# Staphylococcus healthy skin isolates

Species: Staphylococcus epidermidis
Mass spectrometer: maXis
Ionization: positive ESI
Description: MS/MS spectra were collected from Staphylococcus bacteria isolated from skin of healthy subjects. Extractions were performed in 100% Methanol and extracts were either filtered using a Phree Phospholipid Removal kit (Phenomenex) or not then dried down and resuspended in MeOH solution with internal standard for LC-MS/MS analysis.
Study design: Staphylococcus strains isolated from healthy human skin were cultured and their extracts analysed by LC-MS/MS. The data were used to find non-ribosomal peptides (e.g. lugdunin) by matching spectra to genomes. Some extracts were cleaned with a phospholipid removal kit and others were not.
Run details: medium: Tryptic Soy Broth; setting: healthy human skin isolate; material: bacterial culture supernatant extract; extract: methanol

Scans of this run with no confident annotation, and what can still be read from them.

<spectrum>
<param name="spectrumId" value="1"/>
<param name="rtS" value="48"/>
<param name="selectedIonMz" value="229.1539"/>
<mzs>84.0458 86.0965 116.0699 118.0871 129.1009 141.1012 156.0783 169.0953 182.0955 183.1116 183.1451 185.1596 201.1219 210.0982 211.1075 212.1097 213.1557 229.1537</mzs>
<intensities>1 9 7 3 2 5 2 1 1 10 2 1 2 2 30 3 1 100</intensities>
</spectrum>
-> Tentative composition C11H21N2O3+. Likely class: Carboxylic acids and derivatives.
Peak assignments: 84.0458 = C4H6NO+ | 86.0965 = C5H12N+ | 116.0699 = C5H10NO2+ | 118.0871 = C5H12NO2+ | 129.1009 = C6H13N2O+ | 141.1012 = C7H13N2O+ (C4H8O2 lost) | 169.0953 = C8H13N2O2+ (C3H8O lost) | 183.1116 = C9H15N2O2+ (C2H6O lost) | 201.1219 = C9H17N2O3+ (C2H4 lost) | 229.1537 = precursor
Candidates for C11H20N2O3 [M+H]+, with the chance of each: H-Ile-Pro-OH, CCC(C)C(N)C(=O)N1CCCC1C(=O)O 12% | Leucylproline, CC(C)CC(N)C(=O)N1CCCC1C(=O)O 11% | something else 77%

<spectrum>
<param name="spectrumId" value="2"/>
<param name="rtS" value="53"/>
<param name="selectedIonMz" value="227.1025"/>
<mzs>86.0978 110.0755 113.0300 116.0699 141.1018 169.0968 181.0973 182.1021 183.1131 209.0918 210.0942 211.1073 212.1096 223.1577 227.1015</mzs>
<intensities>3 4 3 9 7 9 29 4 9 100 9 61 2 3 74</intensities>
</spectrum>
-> Tentative composition C10H15N2O4+.
Peak assignments: 116.0699 = C5H10NO2+ | 141.1018 = C7H13N2O+ (C3H2O3 lost) | 169.0968 = C8H13N2O2+ (C2H2O2 lost) | 181.0973 = C9H13N2O2+ (CH2O2 lost) | 183.1131 = C9H15N2O2+ (CO2 lost) | 209.0918 = C10H13N2O3+ (H2O lost) | 227.1015 = precursor
Candidates for C10H14N2O4 [M+H]+, with the chance of each: Cyclo(Pro-Glu), O=C(O)CCC1NC(=O)C2CCCN2C1=O 35% | something else 65%

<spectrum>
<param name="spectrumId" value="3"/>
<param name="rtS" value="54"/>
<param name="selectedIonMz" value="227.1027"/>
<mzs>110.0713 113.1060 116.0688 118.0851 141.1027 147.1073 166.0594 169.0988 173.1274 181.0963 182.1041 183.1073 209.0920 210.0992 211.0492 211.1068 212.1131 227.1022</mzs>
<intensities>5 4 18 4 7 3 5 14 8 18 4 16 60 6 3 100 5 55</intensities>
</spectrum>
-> Tentative composition C10H15N2O4+.

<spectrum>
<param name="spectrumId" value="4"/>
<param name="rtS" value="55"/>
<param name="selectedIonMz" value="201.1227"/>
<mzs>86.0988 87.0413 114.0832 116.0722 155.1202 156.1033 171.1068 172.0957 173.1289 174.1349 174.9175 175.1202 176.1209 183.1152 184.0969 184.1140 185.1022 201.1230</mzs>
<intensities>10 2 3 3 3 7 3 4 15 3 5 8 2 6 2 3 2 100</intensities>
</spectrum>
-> Tentative composition C9H17N2O3+.

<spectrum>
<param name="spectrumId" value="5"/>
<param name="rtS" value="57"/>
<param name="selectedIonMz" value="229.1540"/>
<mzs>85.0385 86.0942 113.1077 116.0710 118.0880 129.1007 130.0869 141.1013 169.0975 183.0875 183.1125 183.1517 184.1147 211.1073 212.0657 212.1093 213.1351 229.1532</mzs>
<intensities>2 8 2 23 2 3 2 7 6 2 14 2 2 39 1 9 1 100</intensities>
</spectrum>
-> Tentative composition C11H21N2O3+.

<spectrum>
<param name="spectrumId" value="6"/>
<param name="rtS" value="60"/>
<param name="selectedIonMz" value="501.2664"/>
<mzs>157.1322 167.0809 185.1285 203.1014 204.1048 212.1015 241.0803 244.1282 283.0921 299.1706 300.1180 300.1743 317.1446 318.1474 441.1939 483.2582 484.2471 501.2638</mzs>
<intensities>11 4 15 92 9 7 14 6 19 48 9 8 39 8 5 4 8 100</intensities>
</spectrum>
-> C21H37N6O8+; most likely C21H36N6O8 as [M+H]+. No structure assigned. A better scan would help confirm this.
Peak assignments: 157.1322 = C8H17N2O+ | 167.0809 = C8H11N2O2+ | 185.1285 = C9H17N2O2+ | 212.1015 = C9H14N3O3+ | 244.1282 = C10H18N3O4+ | 283.0921 = C12H15N2O6+ | 441.1939 = C19H29N4O8+ (C2H8N2 lost) | 483.2582 = C21H35N6O7+ (H2O lost) | 501.2638 = precursor

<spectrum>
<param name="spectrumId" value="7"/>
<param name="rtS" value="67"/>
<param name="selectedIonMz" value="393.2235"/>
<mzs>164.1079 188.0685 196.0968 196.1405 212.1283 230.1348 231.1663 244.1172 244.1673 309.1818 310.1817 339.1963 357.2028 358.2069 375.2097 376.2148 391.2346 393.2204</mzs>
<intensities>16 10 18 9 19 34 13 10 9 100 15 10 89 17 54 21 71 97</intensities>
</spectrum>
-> Tentative composition C17H33N2O8+. A better scan would help confirm this.
Peak assignments: 164.1079 = C10H14NO+ | 188.0685 = C11H10NO2+ | 196.0968 = C10H14NO3+ | 212.1283 = C11H18NO3+ | 244.1172 = C11H18NO5+ | 244.1673 = C16H22NO+ | 309.1818 = C16H25N2O4+ (CH8O4 lost) | 357.2028 = C17H29N2O6+ (2 H2O lost) | 375.2097 = C17H31N2O7+ (H2O lost) | 393.2204 = precursor

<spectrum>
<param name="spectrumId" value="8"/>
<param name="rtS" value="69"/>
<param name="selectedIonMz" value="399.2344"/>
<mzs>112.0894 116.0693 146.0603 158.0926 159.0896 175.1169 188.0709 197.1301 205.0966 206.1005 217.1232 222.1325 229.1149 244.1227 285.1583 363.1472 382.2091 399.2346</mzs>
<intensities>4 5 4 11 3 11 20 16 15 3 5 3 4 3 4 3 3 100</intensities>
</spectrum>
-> Mass differences fit NH3 to 382.2091. Fragments with one fitting formula: 116.0693 C5H10NO2+.

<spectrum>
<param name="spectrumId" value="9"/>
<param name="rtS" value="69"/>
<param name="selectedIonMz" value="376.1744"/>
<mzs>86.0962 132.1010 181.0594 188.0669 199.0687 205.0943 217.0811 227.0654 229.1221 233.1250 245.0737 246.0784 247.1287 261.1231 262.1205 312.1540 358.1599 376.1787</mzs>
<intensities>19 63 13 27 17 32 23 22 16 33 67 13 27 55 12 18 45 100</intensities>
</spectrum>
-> Fragments with one fitting formula: 86.0962 C5H12N+.

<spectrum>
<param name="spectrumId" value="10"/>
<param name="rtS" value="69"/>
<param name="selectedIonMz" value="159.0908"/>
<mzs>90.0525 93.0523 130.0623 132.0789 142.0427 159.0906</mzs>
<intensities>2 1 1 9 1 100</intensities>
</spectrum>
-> C10H11N2+; most likely C10H10N2 as [M+H]+. No structure assigned.
Peak assignments: 132.0789 = C9H10N+ (HCN lost) | 159.0906 = precursor
Candidates for C10H10N2 [M+H]+, with the chance of each: 5,6,7,8-tetrahydroquinoline-6-carbonitrile, N#CC1CCc2ncccc2C1 37% | 5,6,7,8-tetrahydroisoquinoline-5-carbonitrile, N#CC1CCCc2cnccc21 14% | 6-methyl-5,7-dihydrocyclopenta[b]pyridine-6-carbonitrile, CC1(C#N)Cc2cccnc2C1 9% | something else 40%

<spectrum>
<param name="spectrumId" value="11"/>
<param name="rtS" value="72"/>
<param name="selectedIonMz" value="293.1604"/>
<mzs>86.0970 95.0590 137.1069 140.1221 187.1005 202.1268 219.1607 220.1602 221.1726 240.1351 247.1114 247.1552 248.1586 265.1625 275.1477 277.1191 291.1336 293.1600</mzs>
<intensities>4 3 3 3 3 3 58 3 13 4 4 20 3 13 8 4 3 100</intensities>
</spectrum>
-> Tentative composition C14H21N4O3+.
Peak assignments: 86.0970 = C5H12N+ | 95.0590 = C5H7N2+ | 137.1069 = C8H13N2+ | 219.1607 = C12H19N4+ (C2H2O3 lost) | 240.1351 = C11H18N3O3+ (C3H3N lost) | 247.1552 = C13H19N4O+ (CH2O2 lost) | 265.1625 = C13H21N4O2+ (CO lost) | 275.1477 = C14H19N4O2+ (H2O lost)

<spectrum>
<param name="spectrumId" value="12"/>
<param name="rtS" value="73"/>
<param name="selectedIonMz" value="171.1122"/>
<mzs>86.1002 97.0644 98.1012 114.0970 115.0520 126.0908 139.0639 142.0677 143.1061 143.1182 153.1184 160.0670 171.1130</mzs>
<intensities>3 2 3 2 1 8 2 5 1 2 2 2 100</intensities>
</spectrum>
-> C8H15N2O2+; most likely C8H14N2O2 as [M+H]+. No structure assigned.

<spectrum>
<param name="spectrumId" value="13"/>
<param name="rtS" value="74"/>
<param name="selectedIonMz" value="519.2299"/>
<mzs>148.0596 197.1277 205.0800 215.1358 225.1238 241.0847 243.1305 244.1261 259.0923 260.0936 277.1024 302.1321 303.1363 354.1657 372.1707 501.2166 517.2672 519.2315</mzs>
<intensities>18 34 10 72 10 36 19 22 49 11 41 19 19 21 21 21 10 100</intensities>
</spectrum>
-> C21H35N4O11+; most likely C21H34N4O11 as [M+H]+. No structure assigned. Likely class: Polypeptides.
Peak assignments: 148.0596 = C5H10NO4+ | 197.1277 = C10H17N2O2+ | 205.0800 = C7H13N2O5+ | 225.1238 = C11H17N2O3+ | 241.0847 = C15H13O3+ | 243.1305 = C6H19N4O6+ | 244.1261 = C10H18N3O4+ | 259.0923 = C10H15N2O6+ | 277.1024 = C10H17N2O7+ | 302.1321 = C12H20N3O6+ | 303.1363 = C9H23N2O9+ | 354.1657 = C16H24N3O6+ | 501.2166 = C21H33N4O10+ (H2O lost) | 519.2315 = precursor

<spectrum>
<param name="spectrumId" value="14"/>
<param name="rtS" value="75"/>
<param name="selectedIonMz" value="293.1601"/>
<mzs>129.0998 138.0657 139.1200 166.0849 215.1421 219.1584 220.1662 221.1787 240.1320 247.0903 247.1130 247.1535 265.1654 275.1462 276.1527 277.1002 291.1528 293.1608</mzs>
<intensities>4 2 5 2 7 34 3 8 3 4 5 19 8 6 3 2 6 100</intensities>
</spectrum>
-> Tentative composition C14H21N4O3+.
Peak assignments: 138.0657 = C6H8N3O+ | 166.0849 = C9H12NO2+ | 219.1584 = C12H19N4+ (C2H2O3 lost) | 240.1320 = C11H18N3O3+ (C3H3N lost) | 247.1535 = C13H19N4O+ (CH2O2 lost) | 265.1654 = C13H21N4O2+ (CO lost) | 293.1608 = precursor

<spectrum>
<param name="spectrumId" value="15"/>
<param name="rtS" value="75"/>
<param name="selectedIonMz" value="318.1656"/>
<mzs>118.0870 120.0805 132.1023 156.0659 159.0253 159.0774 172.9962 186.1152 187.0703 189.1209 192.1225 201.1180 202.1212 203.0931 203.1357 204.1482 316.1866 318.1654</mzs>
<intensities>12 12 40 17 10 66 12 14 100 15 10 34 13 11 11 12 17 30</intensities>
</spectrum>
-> Tentative composition C13H24N3O6+. A better scan would help confirm this.
Peak assignments: 118.0870 = C5H12NO2+ | 120.0805 = C8H10N+ | 132.1023 = C6H14NO2+ | 156.0659 = C7H10NO3+ | 159.0774 = C6H11N2O3+ | 187.0703 = C7H11N2O4+ | 189.1209 = C8H17N2O3+ | 192.1225 = C8H18NO4+ | 204.1482 = C12H18N3+ | 318.1654 = precursor
Candidates for C13H23N3O6 [M+H]+, with the chance of each: Glu-Gly-Ile, CCC(C)C(NC(=O)CNC(=O)C(N)CCC(=O)O)C(=O)O 12% | Glu-Gly-Leu, CC(C)CC(NC(=O)CNC(=O)C(N)CCC(=O)O)C(=O)O 4% | something else 84%

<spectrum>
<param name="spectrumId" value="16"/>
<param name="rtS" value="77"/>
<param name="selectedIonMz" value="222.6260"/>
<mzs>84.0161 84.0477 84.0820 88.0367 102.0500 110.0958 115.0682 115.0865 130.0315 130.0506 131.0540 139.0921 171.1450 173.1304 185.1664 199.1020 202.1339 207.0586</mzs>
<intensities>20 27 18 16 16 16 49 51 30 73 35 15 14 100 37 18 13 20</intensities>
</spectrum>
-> Not annotated.

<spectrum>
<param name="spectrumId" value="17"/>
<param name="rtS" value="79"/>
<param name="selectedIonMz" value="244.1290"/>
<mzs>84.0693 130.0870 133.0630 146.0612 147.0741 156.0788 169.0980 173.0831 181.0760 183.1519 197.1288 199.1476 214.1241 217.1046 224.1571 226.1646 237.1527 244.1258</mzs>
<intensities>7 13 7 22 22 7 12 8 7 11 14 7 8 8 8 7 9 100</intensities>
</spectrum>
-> Mass differences fit C2H5NO2 to 169.0980.

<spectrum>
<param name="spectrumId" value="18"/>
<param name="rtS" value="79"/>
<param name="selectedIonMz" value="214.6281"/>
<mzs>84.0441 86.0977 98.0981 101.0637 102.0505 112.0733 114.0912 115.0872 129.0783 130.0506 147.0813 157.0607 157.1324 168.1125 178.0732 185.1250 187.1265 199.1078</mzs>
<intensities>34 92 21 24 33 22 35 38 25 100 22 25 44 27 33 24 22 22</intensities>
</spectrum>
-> Unknown.

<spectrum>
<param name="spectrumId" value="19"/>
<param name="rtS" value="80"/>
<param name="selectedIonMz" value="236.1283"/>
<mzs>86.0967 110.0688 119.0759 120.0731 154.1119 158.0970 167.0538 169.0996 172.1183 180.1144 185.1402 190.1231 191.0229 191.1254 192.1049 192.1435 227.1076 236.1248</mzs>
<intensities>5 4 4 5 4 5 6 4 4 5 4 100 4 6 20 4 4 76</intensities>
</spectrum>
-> Tentative composition C13H18NO3+.
Peak assignments: 86.0967 = C5H12N+ | 158.0970 = C11H12N+ (C2H6O3 lost) | 190.1231 = C12H16NO+ (CH2O2 lost)

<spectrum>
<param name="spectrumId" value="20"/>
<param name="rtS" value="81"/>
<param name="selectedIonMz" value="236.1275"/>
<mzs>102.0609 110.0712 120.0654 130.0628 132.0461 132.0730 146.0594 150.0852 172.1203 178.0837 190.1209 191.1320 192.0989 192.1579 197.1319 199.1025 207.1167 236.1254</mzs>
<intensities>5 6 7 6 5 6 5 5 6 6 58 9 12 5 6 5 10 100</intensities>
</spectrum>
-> Tentative composition C13H18NO3+.
Peak assignments: 120.0654 = C4H10NO3+ | 132.0461 = C8H6NO+ | 146.0594 = C9H8NO+ (C4H10O2 lost) | 190.1209 = C12H16NO+ (CH2O2 lost) | 236.1254 = precursor

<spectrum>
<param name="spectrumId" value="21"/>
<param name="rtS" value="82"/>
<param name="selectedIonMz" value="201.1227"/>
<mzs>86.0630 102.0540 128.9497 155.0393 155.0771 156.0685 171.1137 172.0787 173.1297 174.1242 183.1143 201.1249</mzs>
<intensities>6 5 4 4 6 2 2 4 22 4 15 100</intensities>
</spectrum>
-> C9H17N2O3+; most likely C9H16N2O3 as [M+H]+. No structure assigned.
Peak assignments: 102.0540 = C4H8NO2+ (C5H9NO lost) | 171.1137 = C8H15N2O2+ (CH2O lost) | 173.1297 = C8H17N2O2+ (CO lost) | 183.1143 = C9H15N2O2+ (H2O lost) | 201.1249 = precursor
Candidates for C9H16N2O3 [M+H]+, with the chance of each: Cyclo-(Ile-Ser), CCC(C)C1NC(=O)C(CO)NC1=O 12% | something else 88%

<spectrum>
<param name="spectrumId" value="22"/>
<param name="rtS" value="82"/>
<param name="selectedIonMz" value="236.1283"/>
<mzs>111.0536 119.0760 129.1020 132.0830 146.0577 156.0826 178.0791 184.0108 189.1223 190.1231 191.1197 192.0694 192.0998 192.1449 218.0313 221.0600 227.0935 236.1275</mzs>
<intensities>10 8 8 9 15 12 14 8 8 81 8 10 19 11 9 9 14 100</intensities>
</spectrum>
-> Tentative composition C13H18NO3+.

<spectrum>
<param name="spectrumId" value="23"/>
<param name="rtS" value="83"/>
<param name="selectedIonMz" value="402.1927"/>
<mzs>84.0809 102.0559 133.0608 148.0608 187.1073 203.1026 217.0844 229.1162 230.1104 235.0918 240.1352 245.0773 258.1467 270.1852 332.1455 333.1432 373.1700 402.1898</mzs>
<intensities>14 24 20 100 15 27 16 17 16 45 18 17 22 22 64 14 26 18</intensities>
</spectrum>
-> Fragments with one fitting formula: 102.0559 C4H8NO2+, 84.0809 C5H10N+.

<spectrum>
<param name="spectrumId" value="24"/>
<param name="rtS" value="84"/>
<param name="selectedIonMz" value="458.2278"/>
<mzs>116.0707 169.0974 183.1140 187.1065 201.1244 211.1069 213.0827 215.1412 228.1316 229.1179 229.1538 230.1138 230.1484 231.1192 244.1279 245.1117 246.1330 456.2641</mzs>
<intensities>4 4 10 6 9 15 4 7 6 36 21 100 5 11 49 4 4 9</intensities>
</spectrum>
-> C19H32N5O8+; most likely C19H31N5O8 as [M+H]+. No structure assigned.
Peak assignments: 116.0707 = C5H10NO2+ | 183.1140 = C9H15N2O2+ | 187.1065 = C8H15N2O3+ | 201.1244 = C9H17N2O3+ | 211.1069 = C10H15N2O3+ | 213.0827 = C4H13N4O6+ | 229.1179 = C10H17N2O4+ | 229.1538 = C11H21N2O3+ | 230.1138 = C9H16N3O4+ | 230.1484 = C10H20N3O3+ | 244.1279 = C10H18N3O4+
Candidates for C19H31N5O8 [M+H]+, with the chance of each: CC(C)C(NC(=O)C(N)CCC(=O)O)C(=O)N1CCCC1C(=O)NC(CC(N)=O)C(=O)O (in silico) 16% | something else 84%

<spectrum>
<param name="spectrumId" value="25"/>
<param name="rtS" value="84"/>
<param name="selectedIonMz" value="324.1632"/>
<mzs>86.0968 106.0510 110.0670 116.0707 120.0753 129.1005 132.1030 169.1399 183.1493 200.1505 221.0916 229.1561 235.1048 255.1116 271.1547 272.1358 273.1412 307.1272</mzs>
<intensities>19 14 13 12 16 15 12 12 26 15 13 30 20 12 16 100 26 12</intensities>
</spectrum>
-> Fragments with one fitting formula: 116.0707 C5H10NO2+, 86.0968 C5H12N+.
